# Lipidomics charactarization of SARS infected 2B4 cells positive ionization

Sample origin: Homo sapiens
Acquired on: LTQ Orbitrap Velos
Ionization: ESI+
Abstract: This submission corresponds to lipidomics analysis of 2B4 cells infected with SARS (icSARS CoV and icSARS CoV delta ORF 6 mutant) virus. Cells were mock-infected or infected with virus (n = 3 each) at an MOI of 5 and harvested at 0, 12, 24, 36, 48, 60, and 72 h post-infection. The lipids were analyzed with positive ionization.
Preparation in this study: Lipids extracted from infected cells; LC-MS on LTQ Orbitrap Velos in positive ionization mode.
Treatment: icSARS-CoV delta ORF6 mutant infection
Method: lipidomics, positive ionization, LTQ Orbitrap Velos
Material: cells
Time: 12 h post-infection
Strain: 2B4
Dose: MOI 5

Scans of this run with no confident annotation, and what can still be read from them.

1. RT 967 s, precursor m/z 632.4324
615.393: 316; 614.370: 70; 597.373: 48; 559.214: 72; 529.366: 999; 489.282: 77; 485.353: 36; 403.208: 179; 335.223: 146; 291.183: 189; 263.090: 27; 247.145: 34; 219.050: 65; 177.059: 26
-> Ion formula probably C33H62NO10+. A better scan would help confirm this.

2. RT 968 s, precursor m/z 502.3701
361.271: 233; 359.204: 348 (C18H31O7+ (C9H21N lost)); 315.178: 62 (C16H27O6+ (C11H25NO lost)); 291.230: 742; 271.152: 69 (C14H23O5+); 247.204: 379 (C17H27O+); 209.116: 273 (C12H17O3+); 177.111: 212; 165.090: 734 (C10H13O2+); 163.110: 56 (C11H15O+); 149.095: 96 (C10H13O+); 147.079: 144 (C10H11O+); 133.085: 999; 121.064: 557 (C8H9O+)
-> [M+NH4]+ of C27H48O7; a weak lead is CCCCCCCCCc1ccc(OCCOCCOCCOCCOCCOCCO)cc1 or something close to it. Class: Benzene and substituted derivatives.
Ranked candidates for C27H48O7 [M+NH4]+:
CCCCCCCCCc1ccc(OCCOCCOCCOCCOCCOCCO)cc1, p=37%
CCCCCCC(C)(C)c1ccc(OCCOCCOCCOCCOCCOCCO)cc1, p=29%
CCC(C)CCC(CC)c1ccc(OCCOCCOCCOCCOCCOCCO)cc1, p=4%
not listed, p=30%

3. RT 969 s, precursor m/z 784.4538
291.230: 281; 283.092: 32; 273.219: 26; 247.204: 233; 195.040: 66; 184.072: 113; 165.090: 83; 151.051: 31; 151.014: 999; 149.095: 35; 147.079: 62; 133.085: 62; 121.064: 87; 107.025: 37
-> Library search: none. Formula: undetermined. Low-mass fragments fit 133.085 C6H13O3+, 121.064 C8H9O+.

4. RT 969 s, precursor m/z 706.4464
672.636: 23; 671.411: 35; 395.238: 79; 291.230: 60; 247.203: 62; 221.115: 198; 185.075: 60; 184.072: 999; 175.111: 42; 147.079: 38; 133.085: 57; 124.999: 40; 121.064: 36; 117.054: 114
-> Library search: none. Formula: undetermined. Low-mass fragments fit 133.085 C6H13O3+, 117.054 C5H9O3+.

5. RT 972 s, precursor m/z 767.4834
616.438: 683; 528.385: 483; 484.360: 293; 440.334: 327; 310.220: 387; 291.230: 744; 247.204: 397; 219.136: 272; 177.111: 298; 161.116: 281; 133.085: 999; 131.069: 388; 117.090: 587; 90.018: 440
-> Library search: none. Formula: undetermined. Low-mass fragments fit 133.085 C6H13O3+, 131.069 C6H11O3+, 117.090 C6H13O2+. Possible markers: 133.085 (polyethylene glycol unit).

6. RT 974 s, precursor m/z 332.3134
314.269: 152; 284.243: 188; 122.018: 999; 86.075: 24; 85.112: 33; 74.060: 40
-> Composition C19H42NO3+; not identified further. A better scan would help confirm this. Some main peaks are unassigned, so the spectrum may be mixed.

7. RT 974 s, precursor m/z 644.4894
257.245: 37; 221.137: 25; 177.111: 243 (C8H17O4+); 135.101: 22; 133.085: 999 (C6H13O3+); 131.069: 42 (C6H11O3+); 117.090: 127 (C6H13O2+); 113.132: 21; 111.116: 35; 99.116: 27; 97.100: 42 (C7H13+)
-> [M+NH4]+ of C32H66O11; a weak lead is CCCCCCCCCCCCOCCOCCOCCOCCOCCOCCOCCOCCOCCOCCO or something close to it. Class: Organooxygen compounds.
Ranked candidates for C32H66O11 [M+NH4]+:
CCCCCCCCCCCCOCCOCCOCCOCCOCCOCCOCCOCCOCCOCCO, p=70%
not listed, p=30%

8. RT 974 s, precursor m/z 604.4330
305.245: 122 (C20H33O2+); 291.230: 117 (C19H31O2+); 261.219: 179 (C18H29O+); 247.204: 161 (C17H27O+); 209.116: 41 (C12H17O3+); 165.090: 165 (C10H13O2+); 163.111: 32; 149.095: 36; 147.079: 102 (C10H11O+); 147.064: 47 (C6H11O4+); 135.079: 32; 133.085: 249; 121.064: 280 (C8H9O+); 103.038: 999 (C4H7O3+)
-> Likely formula C32H58O9 ([M+NH4]+, ion C32H62NO9+).
Ranked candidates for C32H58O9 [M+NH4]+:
CCCCCCCCCCc1ccc(OCCOCCOCCOCCOCCOCCOCCOCCO)cc1 (in silico), p=12%
not listed, p=88%

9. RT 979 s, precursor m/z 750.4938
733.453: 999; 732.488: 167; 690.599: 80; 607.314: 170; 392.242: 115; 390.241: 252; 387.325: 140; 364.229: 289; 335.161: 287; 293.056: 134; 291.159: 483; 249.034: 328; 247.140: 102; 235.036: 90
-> Composition C38H72NO13+; not identified further. A better scan would help confirm this.

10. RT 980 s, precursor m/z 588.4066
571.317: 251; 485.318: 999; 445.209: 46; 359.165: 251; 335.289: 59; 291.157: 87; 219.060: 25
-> Ion formula probably C31H58NO9+. A better scan would help confirm this.

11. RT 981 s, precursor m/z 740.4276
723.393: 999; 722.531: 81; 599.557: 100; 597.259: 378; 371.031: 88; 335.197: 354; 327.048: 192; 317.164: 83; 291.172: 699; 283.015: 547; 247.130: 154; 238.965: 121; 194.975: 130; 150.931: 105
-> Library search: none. Candidate ion formulas, none certain: C35H67NO13P+, score 0.10.

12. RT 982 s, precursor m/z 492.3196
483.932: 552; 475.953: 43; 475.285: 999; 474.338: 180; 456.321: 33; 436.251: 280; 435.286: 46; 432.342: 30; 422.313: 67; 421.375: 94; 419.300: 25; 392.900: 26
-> Ion formula probably C28H47NO4P+. This ion alone may not settle the call. Some main peaks are unassigned, so the spectrum may be mixed.

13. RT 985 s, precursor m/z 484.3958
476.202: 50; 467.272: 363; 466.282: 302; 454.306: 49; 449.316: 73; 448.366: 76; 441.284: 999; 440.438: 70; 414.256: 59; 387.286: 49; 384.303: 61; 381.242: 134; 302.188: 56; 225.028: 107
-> Ion formula probably C28H54NO5+. A better scan would help confirm this. Some main peaks are unassigned, so the spectrum may be mixed.

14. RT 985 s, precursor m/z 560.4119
403.229: 120 (C20H35O8+ (C10H23N lost)); 305.245: 603 (C20H33O2+); 291.230: 255 (C19H31O2+); 261.219: 350 (C18H29O+); 247.204: 154 (C17H27O+); 209.116: 267 (C12H17O3+); 191.105: 51 (C12H15O2+); 177.111: 171; 165.090: 576 (C10H13O2+); 147.079: 136 (C10H11O+); 147.064: 78 (C6H11O4+); 133.085: 878; 121.064: 452 (C8H9O+); 103.038: 999 (C4H7O3+)
-> Ion formula probably C30H58NO8+.
Ranked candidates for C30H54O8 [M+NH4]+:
CCCCCCCCCCc1ccc(OCCOCCOCCOCCOCCOCCOCCO)cc1 (in silico), p=7%
CCCCCCCC(C)(C)c1ccc(OCCOCCOCCOCCOCCOCCOCCO)cc1 (in silico), p=3%
not listed, p=90%

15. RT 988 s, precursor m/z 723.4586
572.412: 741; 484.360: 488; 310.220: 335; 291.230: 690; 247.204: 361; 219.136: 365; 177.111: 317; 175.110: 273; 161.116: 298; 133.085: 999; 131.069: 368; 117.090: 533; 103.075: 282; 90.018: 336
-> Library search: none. Candidate ion formulas, none certain: C35H67N2O13+, score 0.12. Low-mass fragments fit 161.116 C8H17O3+, 133.085 C6H13O3+, 117.090 C6H13O2+, 103.075 C5H11O2+. Possible markers: 133.085 (polyethylene glycol unit).

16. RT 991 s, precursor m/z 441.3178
315.178: 150 (C16H27O6+ (C9H18 lost)); 291.230: 336 (C19H31O2+ (C6H14O4 lost)); 247.204: 374 (C17H27O+ (C8H18O5 lost)); 227.126: 42 (C12H19O4+); 209.116: 187 (C12H17O3+); 177.111: 81; 165.090: 699 (C10H13O2+); 149.095: 103 (C10H13O+); 147.079: 185 (C10H11O+); 135.079: 101 (C9H11O+); 133.085: 757; 121.064: 999 (C8H9O+); 119.085: 50 (C9H11+); 93.069: 42 (C7H9+)
-> [M+H]+ of C25H44O6; a weak lead is CCCCCCCCCc1ccc(OCCOCCOCCOCCOCCO)cc1 or something close to it.
Ranked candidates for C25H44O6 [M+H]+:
CCCCCCCCCc1ccc(OCCOCCOCCOCCOCCO)cc1, p=11%
CCCCCCC(C)(C)c1ccc(OCCOCCOCCOCCOCCO)cc1, p=9%
CCC(C)CCC(CC)c1ccc(OCCOCCOCCOCCOCCO)cc1, p=4%
not listed, p=76%

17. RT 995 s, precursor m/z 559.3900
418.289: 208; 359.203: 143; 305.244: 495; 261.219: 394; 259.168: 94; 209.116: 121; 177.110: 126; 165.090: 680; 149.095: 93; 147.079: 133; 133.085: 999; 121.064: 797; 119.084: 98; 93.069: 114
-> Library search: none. Candidate ion formulas, none certain: C29H55N2O8+, score 0.35. Low-mass fragments fit 119.084 C9H11+, 93.069 C7H9+.

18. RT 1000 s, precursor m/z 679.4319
528.385: 633 (C29H54NO7+ (C4H9NO5 lost)); 440.334: 314 (C25H46NO5+); 291.230: 566 (C19H31O2+); 249.147: 483 (C15H21O3+); 247.204: 252 (C17H27O+); 223.131: 201 (C13H19O3+); 205.121: 601 (C13H17O2+); 179.105: 210 (C11H15O2+); 177.111: 278 (C8H17O4+); 161.095: 451 (C11H13O+); 133.085: 999 (C6H13O3+); 131.069: 258 (C6H11O3+); 117.090: 324 (C6H13O2+); 90.018: 201 (C2H4NO3+)
-> Ion formula probably C33H63N2O12+.

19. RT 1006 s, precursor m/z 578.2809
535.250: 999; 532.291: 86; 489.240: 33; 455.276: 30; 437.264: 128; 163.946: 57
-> Composition C28H46NNaO8P+; not identified further. A better scan would help confirm this. Some main peaks are unassigned, so the spectrum may be mixed.

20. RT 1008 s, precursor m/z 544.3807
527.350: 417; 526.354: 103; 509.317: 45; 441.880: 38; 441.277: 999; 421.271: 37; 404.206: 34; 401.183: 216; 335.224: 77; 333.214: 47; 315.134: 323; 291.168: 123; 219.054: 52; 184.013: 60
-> Ion formula probably C29H54NO8+. A better scan would help confirm this. Some main peaks are unassigned, so the spectrum may be mixed.

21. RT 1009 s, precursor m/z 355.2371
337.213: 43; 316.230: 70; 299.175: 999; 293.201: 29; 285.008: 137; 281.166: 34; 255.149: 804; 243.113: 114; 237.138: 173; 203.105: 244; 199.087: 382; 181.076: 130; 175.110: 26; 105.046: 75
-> Probably not a sample metabolite as such: calcium adduct ion, CaC18H37NO3+.

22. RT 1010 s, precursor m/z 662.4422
305.245: 68 (C20H33O2+); 291.230: 536 (C19H31O2+); 261.219: 55 (C18H29O+); 249.131: 60 (C11H21O6+); 247.204: 390 (C17H27O+); 209.116: 77 (C12H17O3+); 165.090: 216 (C10H13O2+); 161.080: 150 (C7H13O4+); 147.079: 117 (C10H11O+); 133.085: 148 (C6H13O3+); 121.064: 176 (C8H9O+); 117.090: 64 (C6H13O2+); 117.054: 999 (C5H9O3+); 103.038: 245 (C4H7O3+)
-> [M+NH4]+ of C34H60O11; a weak lead is CCCCCCCCCc1ccc(OCCOCCOCCOCCOCCOCCOCCOCCOCC(=O)OC)cc1 or something close to it. Class: Phenol ethers.
Ranked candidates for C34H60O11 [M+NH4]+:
CCCCCCCCCc1ccc(OCCOCCOCCOCCOCCOCCOCCOCCOCC(=O)OC)cc1, p=41%
CCCCCCCCCc1ccc(OCCOCCOCCOCCOCCOCCOCCOCCOCCC(=O)O)cc1, p=17%
not listed, p=42%

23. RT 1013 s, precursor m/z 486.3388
469.297: 88; 468.292: 28; 441.918: 52; 441.307: 999 (C24H43NO6+•); 440.479: 21; 416.297: 149 (C22H42NO6+ (C4H6O lost)); 415.306: 214 (C26H41NO3+•); 360.203: 41; 353.205: 22; 343.125: 62; 315.157: 504; 311.190: 26; 291.195: 23
-> Ion formula probably C26H48NO7+.

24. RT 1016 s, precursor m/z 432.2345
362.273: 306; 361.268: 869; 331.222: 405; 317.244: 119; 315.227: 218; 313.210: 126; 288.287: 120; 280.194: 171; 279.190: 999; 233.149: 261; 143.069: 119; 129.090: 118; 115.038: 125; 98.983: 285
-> Ion formula probably C24H34NO6+. A better scan would help confirm this. Some main peaks are unassigned, so the spectrum may be mixed.

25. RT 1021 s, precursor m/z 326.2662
326.267: 338 (C19H36NO3+ precursor); 308.207: 165; 270.170: 307; 270.118: 801; 269.113: 164; 241.213: 166 (C15H29O2+ (C4H7NO lost)); 233.034: 146; 214.142: 125 (C11H20NO3+ (C8H16 lost)); 183.100: 999 (C10H15O3+ (C9H21N lost)); 165.089: 291 (C10H13O2+ (C9H23NO lost)); 136.083: 93; 135.079: 142 (C9H11O+ (C10H25NO2 lost)); 121.064: 457 (C8H9O+); 95.048: 142 (C6H7O+)
-> Ion formula probably C19H36NO3+.
Ranked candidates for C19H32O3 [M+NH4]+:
2-[2-(4-nonylphenoxy)ethoxy]ethanol, CCCCCCCCCc1ccc(OCCOCCO)cc1, p=28%
not listed, p=72%

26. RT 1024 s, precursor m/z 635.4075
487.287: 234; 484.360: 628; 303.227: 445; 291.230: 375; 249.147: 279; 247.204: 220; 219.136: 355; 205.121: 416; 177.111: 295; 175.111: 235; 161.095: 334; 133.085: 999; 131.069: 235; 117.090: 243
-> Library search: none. Formula: undetermined. Low-mass fragments fit 133.085 C6H13O3+, 131.069 C6H11O3+, 117.090 C6H13O2+. Possible markers: 133.085 (polyethylene glycol unit).

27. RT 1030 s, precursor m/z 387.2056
351.203: 195; 331.143: 999 (C20H24ClO2+ (C4H8 lost)); 315.227: 25; 275.081: 456 (C16H16ClO2+ (C8H16 lost)); 270.277: 38
-> Likely formula C24H31ClO2 ([M+H]+, ion C24H32ClO2+). Class: Prenol lipids.
Ranked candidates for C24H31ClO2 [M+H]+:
CC(C)(C)C1=CC(=C2C=C(C(C)(C)C)C(=O)C(C(C)(C)C)=C2)C=C(Cl)C1=O, p=45%
not listed, p=55%

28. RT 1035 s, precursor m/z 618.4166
291.230: 364 (C19H31O2+); 261.219: 74 (C18H29O+); 247.204: 558 (C17H27O+); 209.116: 53 (C12H17O3+); 165.090: 247 (C10H13O2+); 163.110: 68 (C11H15O+); 161.080: 111 (C7H13O4+); 149.095: 81 (C10H13O+); 147.079: 189 (C10H11O+); 133.085: 132 (C6H13O3+); 121.064: 406 (C8H9O+); 117.090: 108 (C6H13O2+); 117.054: 999 (C5H9O3+); 103.038: 340 (C4H7O3+)
-> [M+NH4]+ of C32H56O10; a weak lead is CCCCCCCCCc1ccc(OCCOCCOCCOCCOCCOCCOCCOCC(=O)OC)cc1 or something close to it.
Ranked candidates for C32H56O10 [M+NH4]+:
CCCCCCCCCc1ccc(OCCOCCOCCOCCOCCOCCOCCOCC(=O)OC)cc1, p=35%
CCCCCCCCCc1ccc(OCCOCCOCCOCCOCCOCCOCCOCCC(=O)O)cc1, p=7%
not listed, p=58%

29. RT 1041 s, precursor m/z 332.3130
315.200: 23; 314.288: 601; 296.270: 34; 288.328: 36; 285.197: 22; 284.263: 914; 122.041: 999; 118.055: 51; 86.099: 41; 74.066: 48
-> Composition C19H42NO3+; not identified further. A better scan would help confirm this.
